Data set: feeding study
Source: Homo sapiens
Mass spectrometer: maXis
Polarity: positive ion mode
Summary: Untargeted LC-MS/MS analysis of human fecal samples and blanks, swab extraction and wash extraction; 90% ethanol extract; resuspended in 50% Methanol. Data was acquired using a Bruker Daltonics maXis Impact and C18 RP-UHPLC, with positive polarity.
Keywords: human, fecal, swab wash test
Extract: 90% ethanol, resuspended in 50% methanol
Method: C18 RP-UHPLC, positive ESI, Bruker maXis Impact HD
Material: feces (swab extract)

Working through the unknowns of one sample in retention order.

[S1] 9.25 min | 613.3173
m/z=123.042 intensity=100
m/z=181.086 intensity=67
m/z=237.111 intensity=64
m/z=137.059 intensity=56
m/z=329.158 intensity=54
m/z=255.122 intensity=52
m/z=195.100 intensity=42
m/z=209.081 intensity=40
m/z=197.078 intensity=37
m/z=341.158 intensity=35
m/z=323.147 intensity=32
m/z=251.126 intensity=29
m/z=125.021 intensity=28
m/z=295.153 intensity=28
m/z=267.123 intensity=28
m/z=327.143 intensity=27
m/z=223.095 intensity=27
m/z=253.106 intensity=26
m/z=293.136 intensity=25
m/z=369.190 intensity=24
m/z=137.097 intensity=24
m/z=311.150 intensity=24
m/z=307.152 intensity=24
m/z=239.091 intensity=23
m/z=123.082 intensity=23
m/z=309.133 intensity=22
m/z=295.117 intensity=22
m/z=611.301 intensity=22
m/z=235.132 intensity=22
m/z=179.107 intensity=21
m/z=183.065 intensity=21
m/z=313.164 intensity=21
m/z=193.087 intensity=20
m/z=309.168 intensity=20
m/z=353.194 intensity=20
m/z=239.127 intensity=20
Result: Small ions: 123.082 C8H11O+. Ranked ion formulas (unconfirmed): C38H45O7+ (96% of fragment height); C31H49O12+ (96% of fragment height).

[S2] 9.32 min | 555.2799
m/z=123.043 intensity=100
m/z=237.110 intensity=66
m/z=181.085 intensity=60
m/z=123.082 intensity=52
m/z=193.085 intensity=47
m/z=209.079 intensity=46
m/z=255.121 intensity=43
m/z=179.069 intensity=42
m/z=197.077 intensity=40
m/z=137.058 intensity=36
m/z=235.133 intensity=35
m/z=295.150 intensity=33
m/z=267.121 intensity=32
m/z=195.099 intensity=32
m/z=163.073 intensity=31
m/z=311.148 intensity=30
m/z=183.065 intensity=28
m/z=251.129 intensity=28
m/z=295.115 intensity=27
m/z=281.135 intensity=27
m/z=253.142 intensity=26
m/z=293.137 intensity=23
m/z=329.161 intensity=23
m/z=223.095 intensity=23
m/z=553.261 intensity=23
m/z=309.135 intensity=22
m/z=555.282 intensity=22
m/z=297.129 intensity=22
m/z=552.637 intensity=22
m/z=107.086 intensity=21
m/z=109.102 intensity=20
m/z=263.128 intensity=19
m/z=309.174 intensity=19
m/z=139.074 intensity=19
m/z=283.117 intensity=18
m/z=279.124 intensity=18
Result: Small ions: 123.082 C8H11O+, 109.102 C8H13+, 107.086 C8H11+.

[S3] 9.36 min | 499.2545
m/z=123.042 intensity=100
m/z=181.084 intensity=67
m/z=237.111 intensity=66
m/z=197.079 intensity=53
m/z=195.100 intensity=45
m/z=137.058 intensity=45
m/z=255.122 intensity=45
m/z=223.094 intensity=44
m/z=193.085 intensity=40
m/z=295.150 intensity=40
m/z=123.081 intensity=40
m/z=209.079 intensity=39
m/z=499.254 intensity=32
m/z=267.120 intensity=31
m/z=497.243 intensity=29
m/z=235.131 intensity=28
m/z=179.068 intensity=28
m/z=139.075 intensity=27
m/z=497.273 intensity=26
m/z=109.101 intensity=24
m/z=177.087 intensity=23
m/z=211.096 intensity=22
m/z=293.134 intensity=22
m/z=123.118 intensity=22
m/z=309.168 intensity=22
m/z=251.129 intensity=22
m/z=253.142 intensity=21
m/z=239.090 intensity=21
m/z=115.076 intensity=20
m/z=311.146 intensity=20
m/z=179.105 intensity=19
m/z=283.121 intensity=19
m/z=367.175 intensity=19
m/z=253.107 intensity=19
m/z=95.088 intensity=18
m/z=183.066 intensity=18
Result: Small ions: 123.118 C9H15+, 109.101 C8H13+.

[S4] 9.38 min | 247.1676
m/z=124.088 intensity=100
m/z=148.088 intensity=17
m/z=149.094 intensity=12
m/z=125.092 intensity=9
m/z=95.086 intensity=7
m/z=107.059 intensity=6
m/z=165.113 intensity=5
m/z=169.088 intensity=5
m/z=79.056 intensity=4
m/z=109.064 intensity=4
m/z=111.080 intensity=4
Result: Ion formula probably C12H19N6+.
Fragment ions: 95.086 C7H11+ | 107.059 C6H7N2+ | 124.088 C6H10N3+ | 148.088 C8H10N3+ (loss of C4H9N3) | 165.113 C8H13N4+ (loss of C4H6N2)

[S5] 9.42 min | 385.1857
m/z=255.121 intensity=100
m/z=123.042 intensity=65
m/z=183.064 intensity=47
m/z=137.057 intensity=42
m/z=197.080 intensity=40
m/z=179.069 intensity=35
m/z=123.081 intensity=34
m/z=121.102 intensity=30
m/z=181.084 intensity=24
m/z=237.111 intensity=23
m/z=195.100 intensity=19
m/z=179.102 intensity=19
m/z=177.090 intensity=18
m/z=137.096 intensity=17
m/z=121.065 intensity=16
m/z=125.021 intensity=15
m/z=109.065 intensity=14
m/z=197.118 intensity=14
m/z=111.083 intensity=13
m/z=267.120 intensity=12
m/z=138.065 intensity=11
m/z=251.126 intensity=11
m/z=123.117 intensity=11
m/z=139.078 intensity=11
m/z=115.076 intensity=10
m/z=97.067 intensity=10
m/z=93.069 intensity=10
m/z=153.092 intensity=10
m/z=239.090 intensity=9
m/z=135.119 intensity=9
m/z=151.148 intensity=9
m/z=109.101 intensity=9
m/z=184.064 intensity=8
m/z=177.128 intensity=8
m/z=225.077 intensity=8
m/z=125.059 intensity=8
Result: Small ions: 151.148 C11H19+, 121.102 C9H13+, 109.101 C8H13+. Ranked ion formulas (unconfirmed): C20H25N4O4+ (97% of fragment height). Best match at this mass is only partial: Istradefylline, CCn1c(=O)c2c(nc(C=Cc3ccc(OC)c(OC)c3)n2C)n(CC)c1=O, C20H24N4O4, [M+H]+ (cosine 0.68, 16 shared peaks).

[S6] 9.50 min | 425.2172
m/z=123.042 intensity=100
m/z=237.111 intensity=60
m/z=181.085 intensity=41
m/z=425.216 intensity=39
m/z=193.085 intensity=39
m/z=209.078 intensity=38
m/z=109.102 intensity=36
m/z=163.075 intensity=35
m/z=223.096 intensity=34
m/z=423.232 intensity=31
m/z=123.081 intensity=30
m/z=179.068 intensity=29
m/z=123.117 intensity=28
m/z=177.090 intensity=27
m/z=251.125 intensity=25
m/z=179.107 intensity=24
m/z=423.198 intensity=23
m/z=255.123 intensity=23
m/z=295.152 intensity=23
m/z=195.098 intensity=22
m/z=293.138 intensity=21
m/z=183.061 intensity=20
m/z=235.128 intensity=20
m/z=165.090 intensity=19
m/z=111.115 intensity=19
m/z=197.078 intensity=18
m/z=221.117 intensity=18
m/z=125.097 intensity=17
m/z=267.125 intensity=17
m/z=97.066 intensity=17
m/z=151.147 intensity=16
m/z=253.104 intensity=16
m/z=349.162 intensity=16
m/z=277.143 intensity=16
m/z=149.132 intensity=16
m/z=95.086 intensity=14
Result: Ion formula probably C20H34NaO8+. A better scan would help confirm this.
Fragment ions: 95.086 C7H11+ | 109.102 C8H13+ | 111.115 C8H15+ | 123.081 C8H11O+ | 123.117 C9H15+ | 125.097 C8H13O+ | 149.132 C11H17+ | 151.147 C11H19+ | 163.075 C10H11O2+ | 165.090 C10H13O2+ | 179.107 C11H15O2+ | 183.061 C7H12NaO4+ | 195.098 C9H16NaO3+ | 197.078 C8H14NaO4+ | 221.117 C13H17O3+ | 235.128 C12H20NaO3+ | 255.123 C13H19O5+ | 277.143 C14H22NaO4+ | 425.216 C20H34NaO8+ (precursor)

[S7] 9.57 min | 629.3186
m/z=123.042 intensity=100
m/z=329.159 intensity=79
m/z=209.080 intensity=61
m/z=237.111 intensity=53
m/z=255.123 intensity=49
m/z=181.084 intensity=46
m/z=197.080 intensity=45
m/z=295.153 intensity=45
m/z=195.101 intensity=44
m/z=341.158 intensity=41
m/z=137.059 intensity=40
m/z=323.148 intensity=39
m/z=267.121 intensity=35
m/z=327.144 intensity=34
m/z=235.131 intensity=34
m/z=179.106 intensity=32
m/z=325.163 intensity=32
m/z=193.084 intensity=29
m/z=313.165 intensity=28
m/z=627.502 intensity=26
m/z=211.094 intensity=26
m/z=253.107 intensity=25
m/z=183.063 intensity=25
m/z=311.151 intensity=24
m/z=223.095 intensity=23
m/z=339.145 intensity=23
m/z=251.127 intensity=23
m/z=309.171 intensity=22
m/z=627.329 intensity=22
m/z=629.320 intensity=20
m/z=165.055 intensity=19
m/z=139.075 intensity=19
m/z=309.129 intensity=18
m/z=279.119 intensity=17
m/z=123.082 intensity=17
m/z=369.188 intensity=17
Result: Ranked ion formulas (unconfirmed): C31H49O13+ (96% of fragment height).

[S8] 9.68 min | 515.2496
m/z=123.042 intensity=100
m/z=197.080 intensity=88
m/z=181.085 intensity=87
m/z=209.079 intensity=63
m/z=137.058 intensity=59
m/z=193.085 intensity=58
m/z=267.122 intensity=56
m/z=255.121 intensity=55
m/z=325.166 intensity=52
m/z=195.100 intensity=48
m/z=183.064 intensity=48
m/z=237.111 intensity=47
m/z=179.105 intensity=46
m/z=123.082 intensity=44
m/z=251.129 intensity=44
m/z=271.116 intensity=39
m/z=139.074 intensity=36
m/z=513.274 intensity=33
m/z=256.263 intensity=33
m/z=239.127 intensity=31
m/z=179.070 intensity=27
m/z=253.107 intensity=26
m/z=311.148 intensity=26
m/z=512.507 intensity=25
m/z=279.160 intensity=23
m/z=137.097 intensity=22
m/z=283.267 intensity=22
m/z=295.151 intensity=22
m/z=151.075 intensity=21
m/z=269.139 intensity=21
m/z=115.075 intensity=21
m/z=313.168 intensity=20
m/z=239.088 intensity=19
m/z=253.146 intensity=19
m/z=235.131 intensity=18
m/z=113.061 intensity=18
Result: Small ions: 123.082 C8H11O+. Ranked ion formulas (unconfirmed): C25H39O11+ (92% of fragment height).

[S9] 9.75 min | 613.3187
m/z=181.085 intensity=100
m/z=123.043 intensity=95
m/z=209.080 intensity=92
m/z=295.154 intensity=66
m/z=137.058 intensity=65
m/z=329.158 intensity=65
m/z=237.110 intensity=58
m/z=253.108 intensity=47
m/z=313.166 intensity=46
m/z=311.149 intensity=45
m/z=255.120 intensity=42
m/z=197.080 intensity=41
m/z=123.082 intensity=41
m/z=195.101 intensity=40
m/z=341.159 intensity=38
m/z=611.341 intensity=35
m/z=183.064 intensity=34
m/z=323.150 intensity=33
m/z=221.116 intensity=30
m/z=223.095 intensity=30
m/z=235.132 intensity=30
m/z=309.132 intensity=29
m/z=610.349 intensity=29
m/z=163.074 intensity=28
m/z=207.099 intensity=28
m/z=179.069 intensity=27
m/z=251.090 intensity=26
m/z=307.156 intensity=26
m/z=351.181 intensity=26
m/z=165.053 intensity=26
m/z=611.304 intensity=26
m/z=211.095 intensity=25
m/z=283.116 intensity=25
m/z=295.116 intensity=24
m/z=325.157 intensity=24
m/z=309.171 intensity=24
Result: Ranked ion formulas (unconfirmed): C31H49O12+ (91% of fragment height).

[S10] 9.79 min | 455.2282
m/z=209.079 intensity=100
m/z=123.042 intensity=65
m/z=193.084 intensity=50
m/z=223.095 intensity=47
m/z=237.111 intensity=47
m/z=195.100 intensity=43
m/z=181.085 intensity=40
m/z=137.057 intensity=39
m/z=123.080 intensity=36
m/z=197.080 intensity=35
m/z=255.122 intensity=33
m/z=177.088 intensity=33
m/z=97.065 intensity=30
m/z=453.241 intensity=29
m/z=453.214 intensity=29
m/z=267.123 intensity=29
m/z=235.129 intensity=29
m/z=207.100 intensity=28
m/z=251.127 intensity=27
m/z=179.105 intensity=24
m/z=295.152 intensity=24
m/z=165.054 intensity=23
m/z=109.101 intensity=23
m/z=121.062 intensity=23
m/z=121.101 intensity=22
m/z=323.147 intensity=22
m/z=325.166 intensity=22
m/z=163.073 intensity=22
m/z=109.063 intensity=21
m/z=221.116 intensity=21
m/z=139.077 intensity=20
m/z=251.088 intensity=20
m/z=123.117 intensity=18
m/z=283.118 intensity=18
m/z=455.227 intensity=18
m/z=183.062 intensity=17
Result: C21H36NaO9+; most likely C21H36O9 as [M+Na]+. No structure assigned. A better scan would help confirm this.
Fragment ions: 97.065 C6H9O+ | 109.101 C8H13+ | 121.062 C6H10NaO+ | 121.101 C9H13+ | 123.080 C8H11O+ | 123.117 C9H15+ | 165.054 C9H9O3+ | 177.088 C9H14NaO2+ | 183.062 C7H12NaO4+ | 197.080 C10H13O4+ | 235.129 C12H20NaO3+ | 251.088 C11H16NaO5+ | 255.122 C13H19O5+ | 267.123 C14H19O5+ | 283.118 C14H19O6+ | 323.147 C15H24NaO6+ | 325.166 C17H25O6+ | 455.227 C21H36NaO9+ (precursor)

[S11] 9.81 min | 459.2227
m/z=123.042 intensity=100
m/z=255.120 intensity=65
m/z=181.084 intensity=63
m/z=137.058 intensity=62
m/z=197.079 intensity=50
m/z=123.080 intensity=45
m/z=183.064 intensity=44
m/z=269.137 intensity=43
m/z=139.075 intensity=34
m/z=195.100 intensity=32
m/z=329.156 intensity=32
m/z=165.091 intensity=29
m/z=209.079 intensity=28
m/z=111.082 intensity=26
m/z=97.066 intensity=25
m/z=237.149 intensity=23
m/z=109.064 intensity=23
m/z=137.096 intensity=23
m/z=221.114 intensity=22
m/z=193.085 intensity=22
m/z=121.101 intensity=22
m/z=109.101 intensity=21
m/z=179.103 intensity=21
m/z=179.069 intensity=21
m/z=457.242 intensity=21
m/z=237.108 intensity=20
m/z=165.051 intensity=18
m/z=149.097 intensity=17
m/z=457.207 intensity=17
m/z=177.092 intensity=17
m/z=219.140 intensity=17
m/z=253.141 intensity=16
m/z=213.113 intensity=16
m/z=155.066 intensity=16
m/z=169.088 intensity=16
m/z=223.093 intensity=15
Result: Small ions: 121.101 C9H13+, 109.101 C8H13+, 97.066 C6H9O+. Ranked ion formulas (unconfirmed): C22H35O10+ (96% of fragment height).

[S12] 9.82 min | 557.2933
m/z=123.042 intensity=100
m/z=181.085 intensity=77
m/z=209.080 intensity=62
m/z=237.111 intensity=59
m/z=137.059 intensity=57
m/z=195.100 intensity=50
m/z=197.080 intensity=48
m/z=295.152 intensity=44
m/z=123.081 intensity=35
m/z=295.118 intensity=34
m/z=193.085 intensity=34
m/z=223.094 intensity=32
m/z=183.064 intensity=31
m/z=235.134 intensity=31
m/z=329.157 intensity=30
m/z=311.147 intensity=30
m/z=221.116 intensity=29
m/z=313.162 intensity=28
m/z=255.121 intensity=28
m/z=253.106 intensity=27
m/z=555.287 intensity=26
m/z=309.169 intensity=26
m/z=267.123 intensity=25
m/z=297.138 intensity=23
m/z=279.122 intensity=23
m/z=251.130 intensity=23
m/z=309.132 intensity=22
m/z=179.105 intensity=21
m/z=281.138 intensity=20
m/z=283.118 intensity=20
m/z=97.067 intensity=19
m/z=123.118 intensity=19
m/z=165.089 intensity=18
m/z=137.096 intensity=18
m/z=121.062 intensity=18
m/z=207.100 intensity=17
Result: Small ions: 123.118 C9H15+. Ranked ion formulas (unconfirmed): C28H45O11+ (100% of fragment height).

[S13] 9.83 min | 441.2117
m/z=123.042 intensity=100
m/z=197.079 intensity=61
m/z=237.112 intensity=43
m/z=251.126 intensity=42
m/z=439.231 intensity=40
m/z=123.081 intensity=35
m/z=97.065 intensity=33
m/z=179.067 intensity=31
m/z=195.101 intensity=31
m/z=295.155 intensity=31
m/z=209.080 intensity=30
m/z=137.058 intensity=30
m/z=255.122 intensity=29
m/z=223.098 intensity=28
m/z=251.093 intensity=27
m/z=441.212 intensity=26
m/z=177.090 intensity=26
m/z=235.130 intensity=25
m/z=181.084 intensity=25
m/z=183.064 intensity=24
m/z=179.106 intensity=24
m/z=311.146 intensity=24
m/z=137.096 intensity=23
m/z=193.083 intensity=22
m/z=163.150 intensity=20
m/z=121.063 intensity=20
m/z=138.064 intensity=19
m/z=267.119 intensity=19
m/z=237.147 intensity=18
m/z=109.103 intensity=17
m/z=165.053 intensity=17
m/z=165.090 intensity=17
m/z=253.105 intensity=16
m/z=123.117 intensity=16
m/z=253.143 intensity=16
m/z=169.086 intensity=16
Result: Precursor loses C6H10O4 to 295.155. Small ions: 123.117 C9H15+. Ranked ion formulas (unconfirmed): C22H33O9+ (90% of fragment height); C23H29N4O5+ (95% of fragment height).

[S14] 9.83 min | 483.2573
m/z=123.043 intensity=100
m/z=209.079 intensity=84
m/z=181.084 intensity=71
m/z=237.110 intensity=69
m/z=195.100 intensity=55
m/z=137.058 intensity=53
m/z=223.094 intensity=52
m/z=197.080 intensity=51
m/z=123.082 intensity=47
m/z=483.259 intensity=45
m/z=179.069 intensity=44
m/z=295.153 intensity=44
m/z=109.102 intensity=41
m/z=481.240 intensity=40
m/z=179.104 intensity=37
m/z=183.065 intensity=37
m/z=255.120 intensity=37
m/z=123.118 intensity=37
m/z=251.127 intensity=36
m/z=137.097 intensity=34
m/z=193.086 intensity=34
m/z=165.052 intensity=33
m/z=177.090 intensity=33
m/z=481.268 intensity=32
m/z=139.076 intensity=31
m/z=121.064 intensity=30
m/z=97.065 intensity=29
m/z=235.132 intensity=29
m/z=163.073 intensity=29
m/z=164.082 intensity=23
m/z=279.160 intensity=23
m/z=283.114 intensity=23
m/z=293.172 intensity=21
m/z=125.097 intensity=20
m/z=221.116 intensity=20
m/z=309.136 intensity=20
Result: Small ions: 123.118 C9H15+, 123.082 C8H11O+, 109.102 C8H13+. Ranked ion formulas (unconfirmed): C25H39O9+ (100% of fragment height).

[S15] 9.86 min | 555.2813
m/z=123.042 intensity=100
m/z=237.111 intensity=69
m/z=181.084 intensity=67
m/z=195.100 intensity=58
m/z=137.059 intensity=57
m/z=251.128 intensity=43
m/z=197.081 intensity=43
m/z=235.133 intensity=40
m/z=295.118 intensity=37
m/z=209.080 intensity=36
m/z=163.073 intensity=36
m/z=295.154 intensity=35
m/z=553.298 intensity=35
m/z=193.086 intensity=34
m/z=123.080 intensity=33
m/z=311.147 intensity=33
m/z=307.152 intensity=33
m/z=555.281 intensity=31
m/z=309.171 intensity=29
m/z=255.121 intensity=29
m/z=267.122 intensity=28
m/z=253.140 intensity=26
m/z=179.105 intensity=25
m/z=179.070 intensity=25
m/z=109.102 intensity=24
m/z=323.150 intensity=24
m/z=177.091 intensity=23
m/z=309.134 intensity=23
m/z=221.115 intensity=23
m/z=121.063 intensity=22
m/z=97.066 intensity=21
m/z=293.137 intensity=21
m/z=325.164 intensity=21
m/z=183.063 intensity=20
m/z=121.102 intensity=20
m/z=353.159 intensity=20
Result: Small ions: 121.102 C9H13+, 109.102 C8H13+. Ranked ion formulas (unconfirmed): C28H43O11+ (95% of fragment height).

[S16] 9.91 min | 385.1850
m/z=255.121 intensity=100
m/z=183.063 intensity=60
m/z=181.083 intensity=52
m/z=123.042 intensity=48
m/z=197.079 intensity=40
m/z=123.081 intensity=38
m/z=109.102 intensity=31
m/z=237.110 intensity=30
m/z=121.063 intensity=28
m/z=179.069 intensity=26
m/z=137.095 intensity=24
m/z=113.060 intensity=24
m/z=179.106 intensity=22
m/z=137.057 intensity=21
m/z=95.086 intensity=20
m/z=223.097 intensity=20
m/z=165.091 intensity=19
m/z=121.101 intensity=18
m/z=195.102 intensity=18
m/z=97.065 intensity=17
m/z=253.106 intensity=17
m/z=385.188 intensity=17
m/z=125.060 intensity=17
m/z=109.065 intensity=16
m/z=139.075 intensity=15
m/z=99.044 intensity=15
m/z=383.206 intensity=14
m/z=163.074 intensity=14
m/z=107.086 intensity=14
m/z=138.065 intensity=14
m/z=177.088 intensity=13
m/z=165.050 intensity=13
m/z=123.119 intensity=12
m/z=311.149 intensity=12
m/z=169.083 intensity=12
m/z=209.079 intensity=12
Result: Ranked ion formulas (unconfirmed): C19H29O8+ (100% of fragment height); C20H25N4O4+ (100% of fragment height). The first would be C19H28O8 as [M+H]+. Under C19H29O8+: assigned ions: 311.149 C16H23O6+, 255.121 C13H19O5+, 253.106 C13H17O5+, 237.110 C13H17O4+, 223.097 C12H15O4+, 209.079 C11H13O4+, 197.079 C10H13O4+, 195.102 C11H15O3+, 183.063 C9H11O4+, 181.083 C10H13O3+, 179.106 C11H15O2+, 179.069 C10H11O3+, 165.091 C10H13O2+, 163.074 C10H11O2+, 139.075 C8H11O2+, 137.095 C9H13O+, 137.057 C8H9O2+, 125.060 C7H9O2+, 123.081 C8H11O+, 123.042 C7H7O2+, 121.101 C9H13+, 121.063 C8H9O+, 113.060 C6H9O2+, 109.102 C8H13+, 109.065 C7H9O+, 107.086 C8H11+, 99.044 C5H7O2+, 97.065 C6H9O+, 95.086 C7H11+. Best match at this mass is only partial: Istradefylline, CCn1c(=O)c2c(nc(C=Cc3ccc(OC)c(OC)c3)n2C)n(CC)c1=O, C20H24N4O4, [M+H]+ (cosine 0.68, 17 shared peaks).
